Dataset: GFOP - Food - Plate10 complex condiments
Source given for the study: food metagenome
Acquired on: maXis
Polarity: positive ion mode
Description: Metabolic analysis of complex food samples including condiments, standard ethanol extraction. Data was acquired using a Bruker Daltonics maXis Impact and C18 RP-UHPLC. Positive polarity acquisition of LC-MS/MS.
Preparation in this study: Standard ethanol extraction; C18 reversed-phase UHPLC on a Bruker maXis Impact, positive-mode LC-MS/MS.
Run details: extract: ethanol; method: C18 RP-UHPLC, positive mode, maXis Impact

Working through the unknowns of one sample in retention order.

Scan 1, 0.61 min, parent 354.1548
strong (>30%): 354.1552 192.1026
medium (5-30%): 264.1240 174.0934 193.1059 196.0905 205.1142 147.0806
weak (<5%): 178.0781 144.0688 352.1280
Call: Ion C17H24NO7+, likely [M+H]+ of C17H23NO7; structure open. Confidence 0.70.
Peak formulas, by exact mass: 147.0806: C10H11O+; 192.1026: C11H14NO2+ (loss of C6H10O5); 264.1240: C14H18NO4+ (loss of C3H6O3); 354.1552: C17H24NO7+ precursor

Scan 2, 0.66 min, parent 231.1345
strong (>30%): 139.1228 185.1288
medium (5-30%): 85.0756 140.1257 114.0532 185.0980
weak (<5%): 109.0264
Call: [M+H]+ of C10H18N2O4; best candidate, uncertain: CC(C)C(NN1CCCC1C(=O)O)C(=O)O. Confidence 0.69.
Peak formulas, by exact mass: 85.0756: C4H9N2+ (loss of C6H10O4); 139.1228: C8H15N2+ (loss of C2H4O4); 185.1288: C9H17N2O2+ (loss of CH2O2)
Structure candidates for C10H18N2O4 [M+H]+, most likely first: CC(C)C(NN1CCCC1C(=O)O)C(=O)O, p=69%; 2-(1-carboxybutyldiazenyl)pentanoic acid, CCCC(N=NC(CCC)C(=O)O)C(=O)O, p=6%; other, p=25%

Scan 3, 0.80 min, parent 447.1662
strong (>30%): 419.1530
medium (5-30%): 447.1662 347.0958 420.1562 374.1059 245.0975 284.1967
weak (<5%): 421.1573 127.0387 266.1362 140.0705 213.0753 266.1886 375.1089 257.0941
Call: Ion C17H29NNaO11+, likely [M+Na]+ of C17H29NO11; structure open. Likely class: Organooxygen compounds. The selected precursor is its M+1 isotope peak. Confidence 0.86.

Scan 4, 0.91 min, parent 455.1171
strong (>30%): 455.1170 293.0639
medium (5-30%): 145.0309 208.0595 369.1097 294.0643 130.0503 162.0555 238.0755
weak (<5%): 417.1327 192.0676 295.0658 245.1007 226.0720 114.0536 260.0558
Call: Tentative composition C18H24NaO12+. A better scan would help confirm this.

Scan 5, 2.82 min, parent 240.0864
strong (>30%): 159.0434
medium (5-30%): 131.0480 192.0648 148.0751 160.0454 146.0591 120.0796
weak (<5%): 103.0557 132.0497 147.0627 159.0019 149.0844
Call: Formula candidates: C11H14NO5+ 0.73. Top candidate: [M+H]+ of C11H13NO5. Under C11H14NO5+: assigned ions: 192.0648 C10H10NO3+, 159.0434 C10H7O2+, 148.0751 C9H10NO+. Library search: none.

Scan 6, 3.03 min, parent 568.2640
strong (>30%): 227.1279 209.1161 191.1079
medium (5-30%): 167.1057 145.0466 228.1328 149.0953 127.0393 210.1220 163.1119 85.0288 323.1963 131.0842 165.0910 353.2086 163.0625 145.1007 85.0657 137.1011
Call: Small ions: 163.1119 C11H15O+, 145.1007 C11H13+, 127.0393 C6H7O3+, 85.0288 C4H5O2+. No confident formula. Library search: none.

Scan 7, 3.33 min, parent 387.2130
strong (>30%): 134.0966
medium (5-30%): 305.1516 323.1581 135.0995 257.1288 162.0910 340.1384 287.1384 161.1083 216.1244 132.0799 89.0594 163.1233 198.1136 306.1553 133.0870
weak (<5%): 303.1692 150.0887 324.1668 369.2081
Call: Small ions: 163.1233 C10H15N2+, 134.0966 C9H12N+, 89.0594 C4H9O2+. No confident formula. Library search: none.

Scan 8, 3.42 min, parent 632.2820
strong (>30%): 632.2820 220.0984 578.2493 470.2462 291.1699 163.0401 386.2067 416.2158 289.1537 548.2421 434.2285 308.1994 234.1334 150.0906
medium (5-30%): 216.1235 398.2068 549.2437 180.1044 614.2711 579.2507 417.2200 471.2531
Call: Ion C31H42N3O11+, likely [M+H]+ of C31H41N3O11; structure open. Confidence 0.94.
Peak formulas, by exact mass: 150.0906: C9H12NO+; 216.1235: C10H18NO4+; 234.1334: C10H20NO5+; 289.1537: C16H21N2O3+; 291.1699: C16H23N2O3+; 308.1994: C18H28O4+•; 386.2067: C21H28N3O4+; 398.2068: C22H28N3O4+; 416.2158: C19H32N2O8+•; 434.2285: C22H32N3O6+ (loss of C9H10O5); 470.2462: C29H32N3O3+ (loss of C2H10O8); 549.2437: C27H37N2O10+ (loss of C4H5NO); 578.2493: C31H36N3O8+ (loss of 3 H2O); 614.2711: C31H40N3O10+ (loss of H2O); 632.2820: C31H42N3O11+ precursor
Structure candidates for C31H41N3O11 [M+H]+, most likely first: O=C(C=Cc1ccc(O)c(O)c1)NCCCN(CCCCNCC(=O)C(O)C(O)C(O)CO)C(=O)C=Cc1ccc(O)c(O)c1 (in silico), p=14%; other, p=86%

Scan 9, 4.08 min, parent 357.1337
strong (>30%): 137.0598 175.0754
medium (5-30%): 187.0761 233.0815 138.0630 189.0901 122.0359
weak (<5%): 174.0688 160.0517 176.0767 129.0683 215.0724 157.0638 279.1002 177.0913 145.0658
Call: [M+H]+ of C20H20O6; best candidate, uncertain: Conidendrin, COc1cc(C2c3cc(O)c(OC)cc3CC3C(=O)OCC32)ccc1O. Likely class: Lignan lactones. Confidence 0.66.
Peak formulas, by exact mass: 137.0598: C8H9O2+; 175.0754: C11H11O2+ (loss of C9H10O4); 187.0761: C12H11O2+ (loss of C8H10O4); 233.0815: C13H13O4+ (loss of C7H8O2)
Structure candidates, most likely first: Conidendrin, COc1cc(C2c3cc(O)c(OC)cc3CC3C(=O)OCC32)ccc1O as [M+H]+, p=66%; Nortrachelogenin, COc1cc(CC2COC(=O)C2(O)Cc2ccc(O)c(OC)c2)ccc1O as [M+H-H2O]+, p=7%; other, p=27%

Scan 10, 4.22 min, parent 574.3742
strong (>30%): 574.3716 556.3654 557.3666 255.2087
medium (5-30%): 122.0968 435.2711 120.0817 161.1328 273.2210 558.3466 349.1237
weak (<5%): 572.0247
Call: Neutral losses: H2O to 556.3654. Small ions: 161.1328 C12H17+, 122.0968 C8H12N+. No confident formula. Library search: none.

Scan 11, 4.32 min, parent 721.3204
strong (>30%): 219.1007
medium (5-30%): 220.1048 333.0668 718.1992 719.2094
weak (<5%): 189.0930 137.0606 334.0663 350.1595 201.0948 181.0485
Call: Tentative composition C40H49O12+. Confidence 0.72.
Peak formulas, by exact mass: 219.1007: C13H15O3+
Structure candidates for C20H24O6 [2M+H]+, most likely first: Isolariciresinol, COc1cc(C2c3cc(O)c(OC)cc3CC(CO)C2CO)ccc1O, p=30%; other, p=70%

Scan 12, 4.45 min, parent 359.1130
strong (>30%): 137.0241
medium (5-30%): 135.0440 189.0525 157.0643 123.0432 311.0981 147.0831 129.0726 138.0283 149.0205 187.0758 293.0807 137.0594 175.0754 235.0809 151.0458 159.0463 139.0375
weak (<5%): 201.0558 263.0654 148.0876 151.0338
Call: Tentative composition C19H19O7+. Confidence 0.75.
Peak formulas, by exact mass: 123.0432: C7H7O2+; 135.0440: C8H7O2+; 137.0241: C7H5O3+; 137.0594: C8H9O2+; 157.0643: C11H9O+; 175.0754: C11H11O2+ (loss of C8H8O5); 187.0758: C12H11O2+ (loss of C7H8O5); 293.0807: C18H13O4+ (loss of CH6O3)

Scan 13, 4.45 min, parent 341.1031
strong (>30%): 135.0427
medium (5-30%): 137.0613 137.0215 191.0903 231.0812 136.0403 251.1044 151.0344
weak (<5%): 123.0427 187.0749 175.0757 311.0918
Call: Tentative composition C19H17O6+. Another ion of the same compound would help confirm this.

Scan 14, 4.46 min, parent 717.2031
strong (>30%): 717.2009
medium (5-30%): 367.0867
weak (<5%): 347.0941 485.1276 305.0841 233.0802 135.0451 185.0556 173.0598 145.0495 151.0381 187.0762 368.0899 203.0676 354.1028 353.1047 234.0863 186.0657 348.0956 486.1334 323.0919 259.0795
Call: Tentative composition C32H38NaO17+. A better scan would help confirm this. Confidence 0.87.
Peak formulas, by exact mass: 135.0451: C8H7O2+; 145.0495: C6H9O4+; 151.0381: C8H7O3+; 173.0598: C11H9O2+; 187.0762: C12H11O2+; 203.0676: C10H12NaO3+; 233.0802: C13H13O4+; 259.0795: C9H16NaO7+; 305.0841: C10H18NaO9+; 323.0919: C19H15O5+; 347.0941: C12H20NaO10+; 353.1047: C11H22NaO11+; 367.0867: C13H19O12+; 717.2009: C32H38NaO17+ precursor
Structure candidates for C32H38O17 [M+Na]+, most likely first: Neocuscutoside C, OCC1OC(OCC2OC(Oc3cc4c(cc3C3OCC5C(c6ccc7c(c6)OCO7)OCC35)OCO4)C(O)C(O)C2O)C(O)C(O)C1O, p=9%; Sesaminol glucosyl-(1->2)-glucoside, OCC1OC(OC2C(Oc3cc4c(cc3C3OCC5C(c6ccc7c(c6)OCO7)OCC35)OCO4)OC(CO)C(O)C2O)C(O)C(O)C1O, p=4%; O=C(c1ccc2c(c1)OCO2)C1COC(c2ccc3c(c2)OCO3)C1COC1OC(CO)C(O)C(O)C1OC1OC(CO)C(O)C(O)C1O, p=4%; other, p=83%

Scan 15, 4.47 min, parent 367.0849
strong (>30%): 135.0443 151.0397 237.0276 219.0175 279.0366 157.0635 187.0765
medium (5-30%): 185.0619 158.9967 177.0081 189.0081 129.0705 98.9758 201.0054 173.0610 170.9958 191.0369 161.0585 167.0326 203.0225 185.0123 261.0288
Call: Tentative composition C11H20NaO12+. Possibly formed in the source.

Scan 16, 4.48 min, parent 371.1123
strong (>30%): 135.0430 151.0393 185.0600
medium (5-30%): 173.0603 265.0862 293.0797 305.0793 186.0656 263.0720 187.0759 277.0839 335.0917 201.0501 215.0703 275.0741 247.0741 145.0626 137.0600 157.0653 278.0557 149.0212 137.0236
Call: Composition C20H19O7+; not identified further. Confidence 1.00.
Peak formulas, by exact mass: 137.0236: C7H5O3+; 137.0600: C8H9O2+; 151.0393: C8H7O3+; 157.0653: C11H9O+; 173.0603: C11H9O2+ (loss of C9H10O5); 185.0600: C12H9O2+ (loss of C8H10O5); 187.0759: C12H11O2+ (loss of C8H8O5); 215.0703: C13H11O3+ (loss of C7H8O4); 265.0862: C17H13O3+ (loss of C3H6O4); 293.0797: C18H13O4+ (loss of C2H6O3); 335.0917: C20H15O5+ (loss of 2 H2O)

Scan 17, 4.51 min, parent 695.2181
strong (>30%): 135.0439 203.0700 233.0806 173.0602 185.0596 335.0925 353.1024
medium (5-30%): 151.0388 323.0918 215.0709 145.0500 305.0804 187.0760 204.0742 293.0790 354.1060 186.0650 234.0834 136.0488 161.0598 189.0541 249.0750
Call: [M+H]+ of C32H38O17; a weak lead is OCC1OC(OC2C(O)C(CO)OC(Oc3cc4c(cc3C3OCC5C(c6ccc7c(c6)OCO7)OCC35)OCO4)C2O)C(O)C(O)C1O or something close to it. Confidence 0.52.
Peak formulas, by exact mass: 135.0439: C8H7O2+; 145.0500: C6H9O4+; 151.0388: C8H7O3+; 161.0598: C10H9O2+; 173.0602: C11H9O2+; 185.0596: C12H9O2+; 187.0760: C12H11O2+; 189.0541: C11H9O3+; 203.0700: C12H11O3+; 215.0709: C13H11O3+; 233.0806: C13H13O4+; 249.0750: C13H13O5+; 305.0804: C19H13O4+; 323.0918: C19H15O5+; 335.0925: C20H15O5+; 353.1024: C20H17O6+
Structure candidates for C32H38O17 [M+H]+, most likely first: Neocuscutoside C, OCC1OC(OCC2OC(Oc3cc4c(cc3C3OCC5C(c6ccc7c(c6)OCO7)OCC35)OCO4)C(O)C(O)C2O)C(O)C(O)C1O, p=20%; Sesaminol glucosyl-(1->2)-glucoside, OCC1OC(OC2C(Oc3cc4c(cc3C3OCC5C(c6ccc7c(c6)OCO7)OCC35)OCO4)OC(CO)C(O)C2O)C(O)C(O)C1O, p=16%; OCC1OC(OC2C(CO)OC(Oc3cc4c(cc3C3OCC5C(c6ccc7c(c6)OCO7)OCC35)OCO4)C(O)C2O)C(O)C(O)C1O, p=7%; OCC1OC(OC2C(O)C(CO)OC(Oc3cc4c(cc3C3OCC5C(c6ccc7c(c6)OCO7)OCC35)OCO4)C2O)C(O)C(O)C1O, p=4%; other, p=53%

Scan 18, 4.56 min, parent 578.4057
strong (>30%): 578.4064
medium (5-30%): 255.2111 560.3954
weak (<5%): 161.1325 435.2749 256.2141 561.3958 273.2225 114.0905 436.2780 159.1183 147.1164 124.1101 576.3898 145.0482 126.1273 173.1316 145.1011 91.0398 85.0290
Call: [M+H]+ of C33H55NO7; probably CC1CCC2(NC1)OC1CC3C4CCC5CC(OC6OC(CO)C(O)C(O)C6O)CCC5(C)C4CCC3(C)C1C2C or a near isomer. Confidence 0.71.
Peak formulas, by exact mass: 114.0905: C6H12NO+; 126.1273: C8H16N+; 145.1011: C11H13+; 147.1164: C11H15+; 161.1325: C12H17+; 173.1316: C13H17+; 255.2111: C19H27+; 273.2225: C19H29O+; 435.2749: C25H39O6+ (loss of C8H17NO); 560.3954: C33H54NO6+ (loss of H2O); 578.4064: C33H56NO7+ precursor
Structure candidates for C33H55NO7 [M+H]+, most likely first: CC1CCC2(NC1)OC1CC3C4CCC5CC(OC6OC(CO)C(O)C(O)C6O)CCC5(C)C4CCC3(C)C1C2C, p=71%; other, p=29%

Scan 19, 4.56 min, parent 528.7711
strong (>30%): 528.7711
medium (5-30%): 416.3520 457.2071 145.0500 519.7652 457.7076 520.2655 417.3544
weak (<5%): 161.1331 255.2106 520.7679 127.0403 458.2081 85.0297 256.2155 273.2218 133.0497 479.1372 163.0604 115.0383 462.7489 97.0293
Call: Small ions: 163.0604 C6H11O5+, 161.1331 C12H17+, 133.0497 C5H9O4+. No confident formula. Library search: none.

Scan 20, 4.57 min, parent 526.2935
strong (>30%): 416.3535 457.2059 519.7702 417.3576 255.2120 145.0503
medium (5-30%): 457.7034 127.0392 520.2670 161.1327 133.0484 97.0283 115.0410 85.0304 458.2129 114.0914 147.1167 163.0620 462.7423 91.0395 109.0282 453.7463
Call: Small ions: 161.1327 C12H17+, 147.1167 C11H15+, 127.0392 C6H7O3+, 114.0914 C6H12NO+, 109.0282 C6H5O2+, 97.0283 C5H5O2+, 91.0395 C3H7O3+. No confident formula. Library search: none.

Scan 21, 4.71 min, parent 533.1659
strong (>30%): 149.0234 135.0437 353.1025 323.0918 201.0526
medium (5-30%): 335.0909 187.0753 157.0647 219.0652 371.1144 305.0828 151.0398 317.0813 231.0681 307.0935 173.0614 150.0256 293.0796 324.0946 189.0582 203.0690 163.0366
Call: [M+H]+ of C26H28O12; a weak lead is OCC1OC(OC2OC(c3ccc4c(c3)OCO4)C3COC(c4ccc5c(c4)OCO5)C23)C(O)C(O)C1O or something close to it. Confidence 0.50.
Peak formulas, by exact mass: 135.0437: C8H7O2+; 149.0234: C8H5O3+; 151.0398: C8H7O3+; 157.0647: C11H9O+; 187.0753: C12H11O2+; 219.0652: C12H11O4+; 323.0918: C19H15O5+; 335.0909: C20H15O5+ (loss of C6H14O7); 353.1025: C20H17O6+ (loss of C6H12O6); 371.1144: C20H19O7+ (loss of C6H10O5)
Structure candidates for C26H28O12 [M+H]+, most likely first: OCC1OC(OC2OC(c3ccc4c(c3)OCO4)C3COC(c4ccc5c(c4)OCO5)C23)C(O)C(O)C1O, p=24%; Sesaminol glucoside, OCC1OC(Oc2cc3c(cc2C2OCC4C(c5ccc6c(c5)OCO6)OCC24)OCO3)C(O)C(O)C1O, p=5%; other, p=71%

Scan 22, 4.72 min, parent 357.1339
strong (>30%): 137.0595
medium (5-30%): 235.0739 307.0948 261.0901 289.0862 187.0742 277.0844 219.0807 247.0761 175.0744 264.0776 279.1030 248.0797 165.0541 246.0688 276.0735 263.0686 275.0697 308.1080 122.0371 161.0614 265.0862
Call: Ion C20H21O6+, likely [M+H]+ of C20H20O6; structure open. Confidence 0.75.
Peak formulas, by exact mass: 122.0371: C7H6O2+•; 137.0595: C8H9O2+; 165.0541: C9H9O3+ (loss of C11H12O3); 219.0807: C16H11O+ (loss of C4H10O5); 246.0688: C17H10O2+•; 247.0761: C17H11O2+ (loss of C3H10O4); 261.0901: C18H13O2+ (loss of C2H8O4); 264.0776: C17H12O3+•; 265.0862: C17H13O3+ (loss of C3H8O3); 275.0697: C18H11O3+ (loss of C2H10O3); 279.1030: C18H15O3+ (loss of C2H6O3); 289.0862: C19H13O3+ (loss of CH8O3)
Structure candidates for C20H20O6 [M+H]+, most likely first: Balanophonin, COc1cc(C2Oc3c(OC)cc(C=CC=O)cc3C2CO)ccc1O, p=35%; Melianoninol, COc1ccc2c(c1)C(CO)C(c1cc(O)c(C=CC=O)cc1OC)O2, p=6%; other, p=59%
